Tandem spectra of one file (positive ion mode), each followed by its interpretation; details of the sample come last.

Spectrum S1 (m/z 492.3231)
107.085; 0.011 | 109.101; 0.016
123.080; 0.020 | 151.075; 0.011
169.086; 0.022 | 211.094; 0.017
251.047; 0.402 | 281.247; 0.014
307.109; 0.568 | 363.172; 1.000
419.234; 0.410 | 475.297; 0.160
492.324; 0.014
Tentatively bis(2,4-ditert-butylphenyl) hydrogen phosphate, CC(C)(C)c1ccc(OP(=O)(O)Oc2ccc(C(C)(C)C)cc2C(C)(C)C)c(C(C)(C)C)c1 (C28H43O4P, [M+NH4]+). Elutes at 377 s.
Possible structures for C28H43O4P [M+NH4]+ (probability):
- 63% bis(2,4-ditert-butylphenyl) hydrogen phosphate, CC(C)(C)c1ccc(OP(=O)(O)Oc2ccc(C(C)(C)C)cc2C(C)(C)C)c(C(C)(C)C)c1
- 4% bis(2,6-ditert-butylphenyl) hydrogen phosphate, CC(C)(C)c1cccc(C(C)(C)C)c1OP(=O)(O)Oc1c(C(C)(C)C)cccc1C(C)(C)C
- 3% bis(3,5-ditert-butylphenyl) hydrogen phosphate, CC(C)(C)c1cc(OP(=O)(O)Oc2cc(C(C)(C)C)cc(C(C)(C)C)c2)cc(C(C)(C)C)c1
- 30% something else
Fragment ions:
- 251.047 C12H12O4P+
- 307.109 C16H20O4P+
- 363.172 C20H28O4P+
- 419.234 C24H36O4P+ (loss of C4H11N)
- 475.297 C28H44O4P+ (loss of NH3)
- 492.324 C28H47NO4P+ (precursor)

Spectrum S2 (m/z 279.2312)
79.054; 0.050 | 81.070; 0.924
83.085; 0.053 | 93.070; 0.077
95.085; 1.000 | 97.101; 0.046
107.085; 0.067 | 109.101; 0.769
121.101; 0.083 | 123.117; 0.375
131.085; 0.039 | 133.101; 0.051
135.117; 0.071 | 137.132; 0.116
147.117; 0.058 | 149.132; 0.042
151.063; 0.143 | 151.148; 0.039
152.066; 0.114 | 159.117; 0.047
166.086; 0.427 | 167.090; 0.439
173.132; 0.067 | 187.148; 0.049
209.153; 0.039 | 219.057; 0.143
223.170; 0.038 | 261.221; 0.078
Likely the lipid FA 18:3 (C18H30O2, [M+H]+). Elutes at 377 s.
Fragment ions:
- 79.054 C6H7+
- 81.070 C6H9+
- 83.085 C6H11+
- 93.070 C7H9+
- 95.085 C7H11+
- 97.101 C7H13+
- 107.085 C8H11+
- 109.101 C8H13+
- 121.101 C9H13+
- 123.117 C9H15+
- 133.101 C10H13+
- 135.117 C10H15+
- 137.132 C10H17+
- 147.117 C11H15+
- 149.132 C11H17+
- 261.221 C18H29O+ (loss of H2O)

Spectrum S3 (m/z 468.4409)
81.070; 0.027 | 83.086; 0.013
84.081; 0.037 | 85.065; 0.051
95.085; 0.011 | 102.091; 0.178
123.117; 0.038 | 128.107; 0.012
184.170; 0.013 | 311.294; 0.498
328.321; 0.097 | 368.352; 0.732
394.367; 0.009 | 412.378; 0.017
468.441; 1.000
[M+H]+ of C29H57NO3; probably CCCCCCCCCCCCCCCCCC(=O)OCCN1C(C)(C)CC(O)CC1(C)C or a near isomer. Elutes at 380 s.
Possible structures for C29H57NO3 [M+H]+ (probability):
- 71% CCCCCCCCCCCCCCCCCC(=O)OCCN1C(C)(C)CC(O)CC1(C)C
- 29% something else
Fragment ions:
- 84.081 C5H10N+
- 85.065 C5H9O+
- 102.091 C5H12NO+
- 123.117 C9H15+
- 311.294 C20H39O2+
- 328.321 C20H42NO2+
- 368.352 C23H46NO2+
- 468.441 C29H58NO3+ (precursor)

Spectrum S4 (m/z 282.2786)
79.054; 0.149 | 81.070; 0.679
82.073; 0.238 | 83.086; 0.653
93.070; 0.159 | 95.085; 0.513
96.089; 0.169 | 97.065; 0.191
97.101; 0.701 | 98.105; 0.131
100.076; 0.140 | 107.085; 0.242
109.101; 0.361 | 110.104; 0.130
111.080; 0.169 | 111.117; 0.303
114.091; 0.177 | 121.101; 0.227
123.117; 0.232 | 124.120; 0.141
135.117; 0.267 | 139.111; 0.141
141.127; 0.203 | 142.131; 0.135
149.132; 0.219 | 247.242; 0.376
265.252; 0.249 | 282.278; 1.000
Tentatively the lipid FA 18:1 amide (C18H35NO, [M+H]+). Elutes at 380 s.
Fragment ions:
- 79.054 C6H7+
- 81.070 C6H9+
- 83.086 C6H11+
- 93.070 C7H9+
- 95.085 C7H11+
- 97.065 C6H9O+
- 97.101 C7H13+
- 100.076 C5H10NO+
- 107.085 C8H11+
- 109.101 C8H13+
- 111.080 C7H11O+
- 111.117 C8H15+
- 114.091 C6H12NO+
- 121.101 C9H13+
- 123.117 C9H15+
- 135.117 C10H15+
- 139.111 C9H15O+
- 141.127 C9H17O+
- 149.132 C11H17+
- 247.242 C18H31+ (loss of H2O + NH3)
- 265.252 C18H33O+ (loss of NH3)
- 282.278 C18H36NO+ (precursor)

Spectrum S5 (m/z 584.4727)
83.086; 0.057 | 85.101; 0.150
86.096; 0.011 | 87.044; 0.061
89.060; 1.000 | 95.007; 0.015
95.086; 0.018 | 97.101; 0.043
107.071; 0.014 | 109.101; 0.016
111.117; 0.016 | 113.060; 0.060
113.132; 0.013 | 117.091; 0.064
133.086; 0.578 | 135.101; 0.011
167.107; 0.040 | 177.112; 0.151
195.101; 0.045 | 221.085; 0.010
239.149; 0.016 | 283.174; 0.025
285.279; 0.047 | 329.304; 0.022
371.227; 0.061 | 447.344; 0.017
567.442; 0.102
Tentatively CCCCCCCCCCCCCCOCCOCCOCCOCCOCCOCCOCCOCCO or a related isomer (C30H62O9, [M+NH4]+). Elutes at 383 s.
Possible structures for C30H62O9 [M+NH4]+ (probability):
- 65% CCCCCCCCCCCCCCOCCOCCOCCOCCOCCOCCOCCOCCO
- 35% something else
Fragment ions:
- 83.086 C6H11+
- 85.101 C6H13+
- 87.044 C4H7O2+
- 89.060 C4H9O2+
- 97.101 C7H13+
- 113.060 C6H9O2+
- 117.091 C6H13O2+
- 133.086 C6H13O3+
- 177.112 C8H17O4+
- 195.101 C11H15O3+
- 285.279 C18H37O2+
- 371.227 C16H35O9+

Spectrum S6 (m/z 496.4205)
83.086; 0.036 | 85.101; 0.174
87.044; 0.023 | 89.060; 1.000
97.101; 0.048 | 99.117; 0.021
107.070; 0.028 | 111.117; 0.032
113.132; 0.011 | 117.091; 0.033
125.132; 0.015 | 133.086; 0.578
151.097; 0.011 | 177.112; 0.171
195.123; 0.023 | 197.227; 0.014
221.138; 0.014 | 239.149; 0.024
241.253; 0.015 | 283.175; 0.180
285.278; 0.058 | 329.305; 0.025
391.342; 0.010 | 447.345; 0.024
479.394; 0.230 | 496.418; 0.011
Tentatively 3,6,9,12,15,18-Hexaoxadotriacontan-1-ol, CCCCCCCCCCCCCCOCCOCCOCCOCCOCCOCCO or a related isomer (C26H54O7, [M+NH4]+). Elutes at 385 s.
Possible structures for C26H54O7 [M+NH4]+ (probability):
- 59% 3,6,9,12,15,18-Hexaoxadotriacontan-1-ol, CCCCCCCCCCCCCCOCCOCCOCCOCCOCCOCCO
- 41% something else
Fragment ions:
- 85.101 C6H13+
- 97.101 C7H13+
- 283.175 C12H27O7+
- 479.394 C26H55O7+ (loss of NH3)
- 496.418 C26H58NO7+ (precursor)

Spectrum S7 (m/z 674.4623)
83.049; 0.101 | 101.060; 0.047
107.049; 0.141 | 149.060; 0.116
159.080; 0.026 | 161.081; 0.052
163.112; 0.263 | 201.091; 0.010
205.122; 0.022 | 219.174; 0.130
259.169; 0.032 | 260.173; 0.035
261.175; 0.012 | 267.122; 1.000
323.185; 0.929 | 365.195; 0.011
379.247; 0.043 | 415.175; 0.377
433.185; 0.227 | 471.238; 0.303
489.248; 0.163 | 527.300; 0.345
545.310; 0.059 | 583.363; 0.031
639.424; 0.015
Likely CC(C)(C)c1cc(CCC(=O)OCC(CO)(CO)COC(=O)CCc2cc(C(C)(C)C)c(O)c(C(C)(C)C)c2)cc(C(C)(C)C)c1O (C39H60O8, [M+NH4]+). Elutes at 387 s.
Possible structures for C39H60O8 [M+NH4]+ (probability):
- 77% CC(C)(C)c1cc(CCC(=O)OCC(CO)(CO)COC(=O)CCc2cc(C(C)(C)C)c(O)c(C(C)(C)C)c2)cc(C(C)(C)C)c1O
- 23% something else
Fragment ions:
- 83.049 C5H7O+
- 101.060 C5H9O2+
- 107.049 C7H7O+ hydroxybenzyl
- 149.060 C9H9O2+
- 161.081 C7H13O4+
- 163.112 C11H15O+
- 219.174 C15H23O+
- 267.122 C14H19O5+
- 323.185 C18H27O5+
- 379.247 C22H35O5+
- 433.185 C23H29O8+
- 489.248 C27H37O8+
- 545.310 C31H45O8+

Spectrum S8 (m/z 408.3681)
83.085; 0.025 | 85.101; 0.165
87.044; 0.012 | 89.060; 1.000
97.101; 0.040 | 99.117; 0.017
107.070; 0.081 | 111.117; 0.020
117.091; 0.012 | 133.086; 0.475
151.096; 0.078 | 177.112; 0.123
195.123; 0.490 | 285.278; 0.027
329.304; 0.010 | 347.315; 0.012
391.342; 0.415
Tentatively 2-[2-[2-(2-tetradecoxyethoxy)ethoxy]ethoxy]ethanol, CCCCCCCCCCCCCCOCCOCCOCCOCCO or a related isomer (C22H46O5, [M+NH4]+). Elutes at 387 s.
Possible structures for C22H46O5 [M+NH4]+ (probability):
- 69% 2-[2-[2-(2-tetradecoxyethoxy)ethoxy]ethoxy]ethanol, CCCCCCCCCCCCCCOCCOCCOCCOCCO
- 31% something else
Fragment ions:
- 85.101 C6H13+
- 97.101 C7H13+
- 107.070 C4H11O3+
- 151.096 C6H15O4+
- 195.123 C8H19O5+
- 391.342 C22H47O5+ (loss of NH3)

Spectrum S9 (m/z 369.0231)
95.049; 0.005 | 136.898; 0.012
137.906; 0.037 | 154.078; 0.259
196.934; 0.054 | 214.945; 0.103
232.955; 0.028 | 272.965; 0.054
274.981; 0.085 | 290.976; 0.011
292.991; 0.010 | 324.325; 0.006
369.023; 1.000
Reads as inorganic or metal-containing ion. Elutes at 388 s.

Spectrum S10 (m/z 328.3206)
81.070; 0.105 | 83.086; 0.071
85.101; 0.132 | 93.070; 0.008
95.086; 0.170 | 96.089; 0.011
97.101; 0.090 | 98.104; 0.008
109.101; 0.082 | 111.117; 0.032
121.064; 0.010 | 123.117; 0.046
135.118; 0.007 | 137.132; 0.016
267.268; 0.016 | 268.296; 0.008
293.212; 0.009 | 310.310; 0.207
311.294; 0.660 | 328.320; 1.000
[M+H]+ of C20H41NO2; probably NAE 18:0, CCCCCCCCCCCCCCCCCC(=O)NCCO or a near isomer. Elutes at 390 s.
Possible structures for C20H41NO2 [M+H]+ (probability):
- 82% NAE 18:0, CCCCCCCCCCCCCCCCCC(=O)NCCO
- 18% something else
Fragment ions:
- 81.070 C6H9+
- 83.086 C6H11+
- 85.101 C6H13+
- 95.086 C7H11+
- 97.101 C7H13+
- 109.101 C8H13+
- 111.117 C8H15+
- 123.117 C9H15+
- 310.310 C20H40NO+ (loss of H2O)
- 311.294 C20H39O2+ (loss of NH3)
- 328.320 C20H42NO2+ (precursor)

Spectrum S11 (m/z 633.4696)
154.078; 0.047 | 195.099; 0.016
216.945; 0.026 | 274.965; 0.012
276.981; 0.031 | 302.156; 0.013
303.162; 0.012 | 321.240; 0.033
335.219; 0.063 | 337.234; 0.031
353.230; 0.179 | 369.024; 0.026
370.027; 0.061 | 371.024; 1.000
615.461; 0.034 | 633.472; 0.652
Best ion formula, uncertain: C36H66NaO7+. A better scan would help confirm this. Elutes at 391 s.

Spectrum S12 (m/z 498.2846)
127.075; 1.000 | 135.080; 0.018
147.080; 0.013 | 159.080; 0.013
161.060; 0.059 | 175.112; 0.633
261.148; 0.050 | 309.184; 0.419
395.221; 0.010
[M+NH4]+ of C29H36O6; probably C=C(C)C(=O)OCCCOc1ccc(C(C)(C)c2ccc(OCCCOC(=O)C(=C)C)cc2)cc1 or a near isomer. Elutes at 392 s.
Possible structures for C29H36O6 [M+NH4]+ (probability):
- 18% C=C(C)C(=O)OC(C)COc1ccc(C(C)(C)c2ccc(OCC(C)OC(=O)C(=C)C)cc2)cc1
- 16% C=C(C)C(=O)OCCCOc1ccc(C(C)(C)c2ccc(OCCCOC(=O)C(=C)C)cc2)cc1
- 66% something else
Fragment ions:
- 127.075 C7H11O2+
- 161.060 C10H9O2+
- 175.112 C12H15O+
- 261.148 C16H21O3+
- 309.184 C21H25O2+

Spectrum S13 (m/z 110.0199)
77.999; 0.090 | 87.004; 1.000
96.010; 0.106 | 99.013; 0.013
Reads as magnesium adduct ion (MgC2H4N3O+). A better scan would help confirm this. Elutes at 397 s.

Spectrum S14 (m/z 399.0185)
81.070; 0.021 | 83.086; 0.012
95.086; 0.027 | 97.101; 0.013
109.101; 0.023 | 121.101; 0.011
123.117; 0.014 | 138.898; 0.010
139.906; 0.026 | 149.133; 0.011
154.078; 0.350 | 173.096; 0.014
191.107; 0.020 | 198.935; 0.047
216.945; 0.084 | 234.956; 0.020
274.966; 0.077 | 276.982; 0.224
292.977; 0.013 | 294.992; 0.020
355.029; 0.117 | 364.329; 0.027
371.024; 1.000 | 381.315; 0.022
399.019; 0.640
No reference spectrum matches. Tentative formulas, best first: C15H16BrN2O6+ (91% of fragment height). Neutral losses: CO to 371.024, CO2 to 355.029. Elutes at 402 s.

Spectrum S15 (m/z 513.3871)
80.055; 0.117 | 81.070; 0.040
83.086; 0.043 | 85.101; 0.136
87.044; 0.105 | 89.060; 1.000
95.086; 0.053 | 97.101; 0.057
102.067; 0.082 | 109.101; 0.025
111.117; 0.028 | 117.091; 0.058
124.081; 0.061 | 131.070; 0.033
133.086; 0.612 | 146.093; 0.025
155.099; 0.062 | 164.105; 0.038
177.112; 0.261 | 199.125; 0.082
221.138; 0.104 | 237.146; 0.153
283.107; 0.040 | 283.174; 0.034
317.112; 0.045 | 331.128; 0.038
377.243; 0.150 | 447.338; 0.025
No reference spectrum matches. No formula scored well. Low-mass fragments fit 133.086 C6H13O3+, 97.101 C7H13+, 95.086 C7H11+, 89.060 C4H9O2+, 87.044 C4H7O2+, 85.101 C6H13+. Elutes at 403 s.

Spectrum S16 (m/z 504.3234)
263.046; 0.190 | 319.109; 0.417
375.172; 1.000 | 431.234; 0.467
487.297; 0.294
Tentatively CC(C)(C)c1cc2c(c(C(C)(C)C)c1)OP(=O)(O)Oc1c(cc(C(C)(C)C)cc1C(C)(C)C)C2 (C29H43O4P, [M+NH4]+). Elutes at 404 s.
Possible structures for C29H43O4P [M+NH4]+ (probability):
- 63% CC(C)(C)c1cc2c(c(C(C)(C)C)c1)OP(=O)(O)Oc1c(cc(C(C)(C)C)cc1C(C)(C)C)C2
- 37% something else
Fragment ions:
- 263.046 C13H12O4P+
- 319.109 C17H20O4P+
- 375.172 C21H28O4P+
- 431.234 C25H36O4P+ (loss of C4H11N)
- 487.297 C29H44O4P+ (loss of NH3)

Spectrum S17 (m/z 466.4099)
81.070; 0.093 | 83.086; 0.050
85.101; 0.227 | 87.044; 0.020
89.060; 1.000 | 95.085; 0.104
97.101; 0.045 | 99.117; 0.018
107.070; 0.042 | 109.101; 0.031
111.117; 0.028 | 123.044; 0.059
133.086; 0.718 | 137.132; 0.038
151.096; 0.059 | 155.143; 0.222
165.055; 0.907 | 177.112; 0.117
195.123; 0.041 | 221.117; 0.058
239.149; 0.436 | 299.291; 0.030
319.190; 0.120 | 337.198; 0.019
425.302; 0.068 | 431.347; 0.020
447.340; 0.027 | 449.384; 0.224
Ion C25H56NO6+, likely [M+NH4]+ of C25H52O6; structure open. A better scan would help confirm this. Elutes at 404 s.
Possible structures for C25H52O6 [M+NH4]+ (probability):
- 8% CCCCCCCCCCCCOCCOCCOCC(C)OCC(C)OCC(C)O (in silico)
- 4% CCCCCCCCCCCCOCC(C)OCC(C)OCC(C)OCCOCCO
- 88% something else
Fragment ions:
- 81.070 C6H9+
- 83.086 C6H11+
- 85.101 C6H13+
- 95.085 C7H11+
- 97.101 C7H13+
- 107.070 C4H11O3+
- 123.044 C7H7O2+
- 151.096 C6H15O4+
- 155.143 C10H19O+
- 195.123 C8H19O5+
- 239.149 C10H23O6+
- 449.384 C25H53O6+ (loss of NH3)

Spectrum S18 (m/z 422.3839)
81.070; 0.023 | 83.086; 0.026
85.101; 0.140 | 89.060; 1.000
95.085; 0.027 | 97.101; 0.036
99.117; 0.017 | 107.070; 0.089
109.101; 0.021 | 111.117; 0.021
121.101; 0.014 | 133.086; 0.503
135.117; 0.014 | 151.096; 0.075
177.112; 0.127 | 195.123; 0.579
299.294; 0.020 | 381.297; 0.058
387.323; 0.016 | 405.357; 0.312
Tentatively 2-[2-[2-(2-pentadecoxyethoxy)ethoxy]ethoxy]ethanol, CCCCCCCCCCCCCCCOCCOCCOCCOCCO or a related isomer (C23H48O5, [M+NH4]+). Elutes at 405 s.
Possible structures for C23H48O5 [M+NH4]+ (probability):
- 51% 2-[2-[2-(2-pentadecoxyethoxy)ethoxy]ethoxy]ethanol, CCCCCCCCCCCCCCCOCCOCCOCCOCCO
- 49% something else
Fragment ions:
- 85.101 C6H13+
- 107.070 C4H11O3+
- 151.096 C6H15O4+
- 195.123 C8H19O5+
- 405.357 C23H49O5+ (loss of NH3)

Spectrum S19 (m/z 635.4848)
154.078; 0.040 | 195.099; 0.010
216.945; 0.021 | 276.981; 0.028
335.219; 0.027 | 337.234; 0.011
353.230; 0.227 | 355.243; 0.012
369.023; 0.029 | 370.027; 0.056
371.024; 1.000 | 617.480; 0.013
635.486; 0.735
The ion is C36H68NaO7+. Elutes at 406 s.

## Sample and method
Organism or sample type: Homo sapiens
Acquired on: Q Exactive
Material: tooth powder
Clinical group: no disease reported
Method: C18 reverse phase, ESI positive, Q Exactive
Extract: methanol-water (1:1)
Project: phase2 1000 teeth
Repository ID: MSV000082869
